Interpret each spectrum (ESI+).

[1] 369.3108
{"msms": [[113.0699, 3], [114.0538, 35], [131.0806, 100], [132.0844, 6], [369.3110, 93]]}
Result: Composition C21H41N2O3+; not identified further. A better scan would help confirm this. Estimated probability 0.90. Elutes at 401 s.
Structure candidates for C21H40N2O3 [M+H]+, most likely first: N-[3-(oxaldehydoylamino)propyl]hexadecanamide, CCCCCCCCCCCCCCCC(=O)NCCCNC(=O)C=O, p=0.15; other, p=0.85

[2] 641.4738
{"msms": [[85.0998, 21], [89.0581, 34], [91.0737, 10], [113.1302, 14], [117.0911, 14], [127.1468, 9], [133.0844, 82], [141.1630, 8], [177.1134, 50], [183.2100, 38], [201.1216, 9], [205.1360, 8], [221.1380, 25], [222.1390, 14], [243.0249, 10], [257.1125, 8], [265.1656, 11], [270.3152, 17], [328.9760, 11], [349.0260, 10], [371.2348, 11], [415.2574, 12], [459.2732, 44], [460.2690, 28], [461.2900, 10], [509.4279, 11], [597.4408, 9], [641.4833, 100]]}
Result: Fragments with one fitting formula: 141.1630 C10H21+, 117.0911 C6H13O2+. Elutes at 398 s.

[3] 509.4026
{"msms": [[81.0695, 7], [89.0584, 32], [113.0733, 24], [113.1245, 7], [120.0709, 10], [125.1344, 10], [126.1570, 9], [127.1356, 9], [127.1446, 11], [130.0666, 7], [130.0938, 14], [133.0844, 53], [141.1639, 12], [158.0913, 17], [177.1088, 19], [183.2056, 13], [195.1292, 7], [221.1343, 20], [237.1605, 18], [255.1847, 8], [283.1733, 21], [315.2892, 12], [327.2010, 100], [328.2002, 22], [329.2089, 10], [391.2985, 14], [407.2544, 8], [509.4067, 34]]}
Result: Ion formula probably C27H57O8+. A better scan would help confirm this. Elutes at 400 s.

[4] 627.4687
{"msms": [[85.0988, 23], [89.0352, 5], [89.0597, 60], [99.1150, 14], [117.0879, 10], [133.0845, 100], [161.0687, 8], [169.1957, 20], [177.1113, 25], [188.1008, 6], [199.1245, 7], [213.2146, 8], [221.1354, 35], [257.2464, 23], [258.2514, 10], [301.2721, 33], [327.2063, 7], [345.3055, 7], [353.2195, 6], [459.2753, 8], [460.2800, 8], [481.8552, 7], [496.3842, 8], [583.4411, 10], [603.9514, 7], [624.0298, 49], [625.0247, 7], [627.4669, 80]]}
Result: Ion formula probably C32H67O11+. Elutes at 384 s.

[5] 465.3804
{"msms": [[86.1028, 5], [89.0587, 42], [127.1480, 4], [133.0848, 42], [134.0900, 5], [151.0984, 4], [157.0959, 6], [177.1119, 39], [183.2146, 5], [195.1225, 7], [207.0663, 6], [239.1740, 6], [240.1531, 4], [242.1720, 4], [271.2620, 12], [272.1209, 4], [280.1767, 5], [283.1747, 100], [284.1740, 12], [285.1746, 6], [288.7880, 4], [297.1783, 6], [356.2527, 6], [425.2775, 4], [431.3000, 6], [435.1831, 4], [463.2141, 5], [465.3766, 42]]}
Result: Likely formula C25H52O7 ([M+H]+, ion C25H53O7+). A better scan would help confirm this. Estimated probability 0.75. Elutes at 400 s.
Structure candidates for C25H52O7 [M+H]+, most likely first: CCCCCCCCCCCCCOCCOCCOCCOCCOCCOCCO, p=0.31; CCCCCCC(CCCCC)COCCOCCOCCOCCOCCOCCO, p=0.04; CCCCCCCC(CCCCC)OCCOCCOCCOCCOCCOCCO, p=0.03; CCCCCCCCCCCCCCOCCOCCOCCOCCOCC(O)CO, p=0.03; other, p=0.59

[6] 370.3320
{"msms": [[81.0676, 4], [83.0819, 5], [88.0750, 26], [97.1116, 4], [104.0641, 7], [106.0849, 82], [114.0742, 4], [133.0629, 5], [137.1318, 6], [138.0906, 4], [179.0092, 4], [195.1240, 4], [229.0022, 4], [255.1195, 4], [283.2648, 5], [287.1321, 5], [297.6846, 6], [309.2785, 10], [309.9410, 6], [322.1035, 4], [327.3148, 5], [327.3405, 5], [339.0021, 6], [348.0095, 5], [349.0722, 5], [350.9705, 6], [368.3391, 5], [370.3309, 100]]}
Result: Composition C22H44NO3+; not identified further. Elutes at 398 s.

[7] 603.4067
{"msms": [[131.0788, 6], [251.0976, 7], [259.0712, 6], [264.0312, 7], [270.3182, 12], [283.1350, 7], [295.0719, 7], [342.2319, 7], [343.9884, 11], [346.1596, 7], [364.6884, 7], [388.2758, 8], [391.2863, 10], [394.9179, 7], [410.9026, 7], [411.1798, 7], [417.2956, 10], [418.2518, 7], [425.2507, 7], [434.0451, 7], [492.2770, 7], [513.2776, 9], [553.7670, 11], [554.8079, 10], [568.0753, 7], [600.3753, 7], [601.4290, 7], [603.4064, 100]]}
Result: Composition C30H60NaO10+; not identified further. This ion alone may not settle the call. Elutes at 405 s.

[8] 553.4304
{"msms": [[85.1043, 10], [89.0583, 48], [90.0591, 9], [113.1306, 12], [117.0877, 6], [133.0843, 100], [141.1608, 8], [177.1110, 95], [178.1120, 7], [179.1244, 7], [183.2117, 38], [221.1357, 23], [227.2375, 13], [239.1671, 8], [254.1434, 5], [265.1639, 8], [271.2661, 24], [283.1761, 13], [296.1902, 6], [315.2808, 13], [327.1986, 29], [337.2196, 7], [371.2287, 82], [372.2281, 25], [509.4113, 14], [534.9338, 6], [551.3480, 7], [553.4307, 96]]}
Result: Ion formula probably C29H61O9+. A better scan would help confirm this. Elutes at 399 s.

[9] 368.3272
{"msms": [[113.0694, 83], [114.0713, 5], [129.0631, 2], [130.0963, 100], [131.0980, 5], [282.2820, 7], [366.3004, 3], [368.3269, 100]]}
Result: Ion formula probably C21H42N3O2+. This ion alone may not settle the call. Estimated probability 0.77. Elutes at 389 s.

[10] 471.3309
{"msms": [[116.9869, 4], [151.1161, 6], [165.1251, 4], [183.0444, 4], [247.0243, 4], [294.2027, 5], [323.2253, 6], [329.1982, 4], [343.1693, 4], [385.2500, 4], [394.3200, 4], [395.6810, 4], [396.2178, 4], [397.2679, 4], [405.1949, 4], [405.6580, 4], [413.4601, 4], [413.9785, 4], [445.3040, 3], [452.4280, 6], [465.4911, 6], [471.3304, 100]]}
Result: Ion formula probably C24H48NaO7+. This ion alone may not settle the call. Elutes at 407 s.

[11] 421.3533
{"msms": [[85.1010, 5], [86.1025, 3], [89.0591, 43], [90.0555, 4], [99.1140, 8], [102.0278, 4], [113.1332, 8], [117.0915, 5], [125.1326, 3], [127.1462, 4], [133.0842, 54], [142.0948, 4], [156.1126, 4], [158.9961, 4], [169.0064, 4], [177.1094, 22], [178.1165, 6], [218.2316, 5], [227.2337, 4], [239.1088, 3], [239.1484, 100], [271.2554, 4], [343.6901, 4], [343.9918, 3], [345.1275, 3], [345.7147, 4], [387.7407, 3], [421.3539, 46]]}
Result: Likely formula C23H48O6 ([M+H]+, ion C23H49O6+). A better scan would help confirm this. Estimated probability 0.78. Elutes at 396 s.
Structure candidates for C23H48O6 [M+H]+, most likely first: 2-[2-[2-[2-(2-tridecoxyethoxy)ethoxy]ethoxy]ethoxy]ethanol, CCCCCCCCCCCCCOCCOCCOCCOCCOCCO, p=0.34; CCCCCCCOCCOCCOCCOCCOCCOCCCCCC, p=0.03; CCCCCCCCOCCOCCOCCOCCOCCOCCCCC, p=0.03; CCCCCCCCC(CCCC)OCCOCCOCCOCCOCCO, p=0.03; other, p=0.57

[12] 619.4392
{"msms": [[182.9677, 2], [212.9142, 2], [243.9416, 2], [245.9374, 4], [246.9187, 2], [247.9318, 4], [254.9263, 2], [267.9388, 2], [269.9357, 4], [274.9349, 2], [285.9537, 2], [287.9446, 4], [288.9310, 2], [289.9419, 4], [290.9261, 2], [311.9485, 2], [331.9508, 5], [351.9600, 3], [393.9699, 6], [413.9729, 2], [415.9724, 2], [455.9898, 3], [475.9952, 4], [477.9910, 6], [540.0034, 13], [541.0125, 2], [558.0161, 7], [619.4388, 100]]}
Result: Ion formula probably C31H64NaO10+. This ion alone may not settle the call. Elutes at 393 s.

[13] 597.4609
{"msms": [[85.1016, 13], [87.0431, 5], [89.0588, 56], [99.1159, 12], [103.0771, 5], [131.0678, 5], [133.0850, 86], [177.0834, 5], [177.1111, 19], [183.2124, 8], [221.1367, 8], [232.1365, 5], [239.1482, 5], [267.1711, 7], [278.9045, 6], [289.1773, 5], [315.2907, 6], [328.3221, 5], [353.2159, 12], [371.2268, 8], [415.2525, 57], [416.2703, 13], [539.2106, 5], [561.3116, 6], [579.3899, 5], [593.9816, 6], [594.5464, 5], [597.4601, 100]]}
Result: Fragments with one fitting formula: 99.1159 C7H15+, 89.0588 C4H9O2+, 85.1016 C6H13+. Elutes at 398 s.

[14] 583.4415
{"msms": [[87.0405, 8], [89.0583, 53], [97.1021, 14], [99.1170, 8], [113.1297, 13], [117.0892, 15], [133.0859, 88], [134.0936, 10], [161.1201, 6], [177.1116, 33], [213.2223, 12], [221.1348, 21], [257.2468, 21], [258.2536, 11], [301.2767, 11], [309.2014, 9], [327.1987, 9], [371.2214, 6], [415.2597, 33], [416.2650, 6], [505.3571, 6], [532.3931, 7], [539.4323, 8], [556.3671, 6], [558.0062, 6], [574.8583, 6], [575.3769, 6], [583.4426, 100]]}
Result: Composition C30H63O10+; not identified further. A better scan would help confirm this. Elutes at 385 s.

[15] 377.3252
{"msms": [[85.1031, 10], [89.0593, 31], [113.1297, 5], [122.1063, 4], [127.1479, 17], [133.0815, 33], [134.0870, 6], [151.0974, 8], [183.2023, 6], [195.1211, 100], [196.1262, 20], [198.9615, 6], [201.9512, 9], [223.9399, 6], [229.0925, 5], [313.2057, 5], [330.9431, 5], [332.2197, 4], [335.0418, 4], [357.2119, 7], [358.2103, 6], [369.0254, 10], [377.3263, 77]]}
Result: Ion formula probably C21H45O5+. A better scan would help confirm this. Elutes at 397 s.

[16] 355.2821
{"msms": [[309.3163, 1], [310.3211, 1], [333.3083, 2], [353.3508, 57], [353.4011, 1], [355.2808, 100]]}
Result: Composition C19H40NaO4+; not identified further. This ion alone may not settle the call. Elutes at 396 s.

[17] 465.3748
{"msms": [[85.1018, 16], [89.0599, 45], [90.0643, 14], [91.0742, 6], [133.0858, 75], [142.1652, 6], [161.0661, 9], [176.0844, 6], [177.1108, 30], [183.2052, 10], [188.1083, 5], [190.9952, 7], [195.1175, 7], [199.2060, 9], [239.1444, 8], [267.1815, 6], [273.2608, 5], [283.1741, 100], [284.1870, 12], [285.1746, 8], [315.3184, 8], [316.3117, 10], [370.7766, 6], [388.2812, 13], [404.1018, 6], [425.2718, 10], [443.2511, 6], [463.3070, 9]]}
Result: Fragments with one fitting formula: 133.0858 C6H13O3+, 89.0599 C4H9O2+, 85.1018 C6H13+. Elutes at 401 s.

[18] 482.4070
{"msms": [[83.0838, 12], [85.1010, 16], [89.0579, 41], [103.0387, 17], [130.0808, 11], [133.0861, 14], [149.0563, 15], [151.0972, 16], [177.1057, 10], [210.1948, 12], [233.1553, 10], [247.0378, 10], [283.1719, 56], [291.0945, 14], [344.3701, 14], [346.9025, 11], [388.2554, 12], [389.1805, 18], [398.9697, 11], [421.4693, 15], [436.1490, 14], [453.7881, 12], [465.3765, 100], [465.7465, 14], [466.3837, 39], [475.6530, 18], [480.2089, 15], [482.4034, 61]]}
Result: Ion formula probably C25H56NO7+. A better scan would help confirm this. Elutes at 399 s.

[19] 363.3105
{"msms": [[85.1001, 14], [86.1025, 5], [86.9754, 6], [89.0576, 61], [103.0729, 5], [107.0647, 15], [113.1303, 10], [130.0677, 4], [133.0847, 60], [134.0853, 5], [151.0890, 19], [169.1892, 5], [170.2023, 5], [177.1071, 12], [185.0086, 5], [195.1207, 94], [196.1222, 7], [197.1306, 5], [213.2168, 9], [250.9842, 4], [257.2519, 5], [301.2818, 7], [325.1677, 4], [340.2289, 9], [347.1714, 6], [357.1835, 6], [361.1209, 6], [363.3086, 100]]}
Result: Composition C20H43O5+; not identified further. A better scan would help confirm this. Elutes at 389 s.
